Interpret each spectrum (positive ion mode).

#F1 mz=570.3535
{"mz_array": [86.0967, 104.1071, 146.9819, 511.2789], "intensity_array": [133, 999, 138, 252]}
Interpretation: A weak lead: LPC 20:2, C28H54NO7P, [M+Na]+. (p = 0.53). Elutes at 6.6 min.
Assigned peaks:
511.2789: C25H45NaO7P+ loss of C3H9N
146.9819: C2H5NaO4P+
104.1071: C5H14NO+
86.0967: C5H12N+

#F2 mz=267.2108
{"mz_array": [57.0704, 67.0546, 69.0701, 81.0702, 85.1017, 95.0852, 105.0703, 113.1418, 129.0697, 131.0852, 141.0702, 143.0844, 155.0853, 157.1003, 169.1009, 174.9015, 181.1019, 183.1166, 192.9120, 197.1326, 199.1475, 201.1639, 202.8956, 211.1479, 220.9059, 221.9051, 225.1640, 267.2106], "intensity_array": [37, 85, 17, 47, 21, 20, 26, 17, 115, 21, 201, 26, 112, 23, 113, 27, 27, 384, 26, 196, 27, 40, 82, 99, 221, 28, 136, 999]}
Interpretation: Tentative composition C20H27+. (p = 0.57). Elutes at 6.6 min.
Assigned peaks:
267.2106: C20H27+ precursor
225.1640: C17H21+ loss of C3H6
211.1479: C16H19+ loss of C4H8
201.1639: C15H21+ loss of C5H6
199.1475: C15H19+ loss of C5H8
197.1326: C15H17+ loss of C5H10
183.1166: C14H15+ loss of C6H12
181.1019: C14H13+ loss of C6H14
169.1009: C13H13+ loss of C7H14
157.1003: C12H13+
155.0853: C12H11+
141.0702: C11H9+
131.0852: C10H11+
129.0697: C10H9+
105.0703: C8H9+
95.0852: C7H11+
85.1017: C6H13+
81.0702: C6H9+
69.0701: C5H9+
67.0546: C5H7+
57.0704: C4H9+

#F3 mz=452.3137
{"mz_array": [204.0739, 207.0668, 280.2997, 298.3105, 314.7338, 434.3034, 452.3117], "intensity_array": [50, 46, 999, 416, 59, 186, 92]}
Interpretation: A weak lead: LPE O-17:1, C22H46NO6P, [M+H]+. (p = 0.63). Elutes at 6.7 min.
Assigned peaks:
452.3117: C22H47NO6P+ precursor
434.3034: C22H45NO5P+ loss of H2O
298.3105: C19H40NO+
280.2997: C19H38N+

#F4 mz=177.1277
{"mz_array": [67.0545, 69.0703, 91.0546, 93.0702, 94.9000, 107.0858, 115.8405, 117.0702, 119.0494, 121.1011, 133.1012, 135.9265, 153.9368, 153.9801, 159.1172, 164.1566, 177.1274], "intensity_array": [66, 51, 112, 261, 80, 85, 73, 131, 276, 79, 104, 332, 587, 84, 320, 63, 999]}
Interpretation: Composition C12H17O+; not identified further. (p = 1.00). Elutes at 6.6 min.
Assigned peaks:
177.1274: C12H17O+ precursor
159.1172: C12H15+ loss of H2O
133.1012: C10H13+ loss of C2H4O
121.1011: C9H13+ loss of C3H4O
119.0494: C8H7O+ loss of C4H10
117.0702: C9H9+ loss of C3H8O
107.0858: C8H11+ loss of C4H6O
93.0702: C7H9+ loss of C5H8O
91.0546: C7H7+ loss of C5H10O
69.0703: C5H9+
67.0545: C5H7+

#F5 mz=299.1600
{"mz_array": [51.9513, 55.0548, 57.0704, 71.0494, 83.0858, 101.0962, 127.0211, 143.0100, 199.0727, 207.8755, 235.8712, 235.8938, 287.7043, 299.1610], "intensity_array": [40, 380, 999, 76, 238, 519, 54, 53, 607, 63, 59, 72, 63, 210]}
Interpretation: Tentative composition C14H23N2O5+. This spectrum alone may not be enough to confirm it. (p = 0.68). Elutes at 6.6 min.
Assigned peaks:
299.1610: C14H23N2O5+ precursor
101.0962: C6H13O+
83.0858: C6H11+
71.0494: C4H7O+
57.0704: C4H9+
55.0548: C4H7+

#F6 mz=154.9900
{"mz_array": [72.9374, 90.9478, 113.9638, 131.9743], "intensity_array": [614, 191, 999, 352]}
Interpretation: Reads as inorganic or metal-containing ion. (p = 0.80). Elutes at 6.6 min.

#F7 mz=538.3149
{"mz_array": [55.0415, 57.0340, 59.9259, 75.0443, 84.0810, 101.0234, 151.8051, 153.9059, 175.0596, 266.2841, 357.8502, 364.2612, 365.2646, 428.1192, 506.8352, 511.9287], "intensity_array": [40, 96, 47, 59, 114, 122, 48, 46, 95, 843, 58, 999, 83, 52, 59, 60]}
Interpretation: A weak lead: PE O-20:2;O2, C25H48NO9P, [M+H]+. (p = 0.74). Elutes at 6.5 min.
Assigned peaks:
364.2612: C18H39NO4P+
266.2841: C18H36N+
175.0596: C7H11O5+
101.0234: C4H5O3+
84.0810: C5H10N+
75.0443: C3H7O2+
57.0340: C3H5O+

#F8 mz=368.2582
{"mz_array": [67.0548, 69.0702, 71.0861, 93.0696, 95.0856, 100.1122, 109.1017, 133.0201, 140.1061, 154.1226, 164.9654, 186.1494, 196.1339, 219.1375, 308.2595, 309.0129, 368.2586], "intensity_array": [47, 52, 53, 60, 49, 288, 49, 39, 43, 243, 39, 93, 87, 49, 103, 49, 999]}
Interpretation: Tentative composition C24H34NO2+. A better scan would help confirm this. (p = 0.82). Elutes at 6.6 min.
Assigned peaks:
368.2586: C24H34NO2+ precursor
219.1375: C14H19O2+
196.1339: C11H18NO2+
186.1494: C10H20NO2+
154.1226: C9H16NO+
140.1061: C8H14NO+
109.1017: C8H13+
100.1122: C6H14N+
95.0856: C7H11+
93.0696: C7H9+
71.0861: C5H11+
69.0702: C5H9+
67.0548: C5H7+

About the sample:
Sample origin: Mus musculus
MS platform: Q Exactive
Material: uterus
Sex: female
Method: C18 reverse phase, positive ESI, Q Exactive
Extract: methanol-water (1:1)
Study: ABX 3D Mouse Plates 17-21
